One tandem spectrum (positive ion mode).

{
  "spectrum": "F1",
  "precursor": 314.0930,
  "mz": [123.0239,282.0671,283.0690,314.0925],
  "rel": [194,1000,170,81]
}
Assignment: [M+H]+ of C16H12FN3O3, probably Flubendazole, COC(=O)Nc1nc2ccc(C(=O)c3ccc(F)cc3)cc2[nH]1. Likely class: Benzene and substituted derivatives. Observed at 341 s.
Chance of each structure for C16H12FN3O3 [M+H]+: Flubendazole, COC(=O)Nc1nc2ccc(C(=O)c3ccc(F)cc3)cc2[nH]1 0.71; methyl 5-[(2-fluorobenzoyl)amino]-1H-indazole-3-carboxylate, COC(=O)c1n[nH]c2ccc(NC(=O)c3ccccc3F)cc12 0.11; methyl 5-[(4-fluorobenzoyl)amino]-1H-indazole-3-carboxylate, COC(=O)c1n[nH]c2ccc(NC(=O)c3ccc(F)cc3)cc12 0.07; not listed 0.11
Peak formulas, by exact mass: 314.0925: C16H13FN3O3+ precursor; 282.0671: C15H9FN3O2+

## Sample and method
Species named by the depositors: Homo sapiens
MS platform: maXis
Preparation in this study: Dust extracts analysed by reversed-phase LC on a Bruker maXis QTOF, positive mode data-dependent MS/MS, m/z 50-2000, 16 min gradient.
Title: Mattress Dust
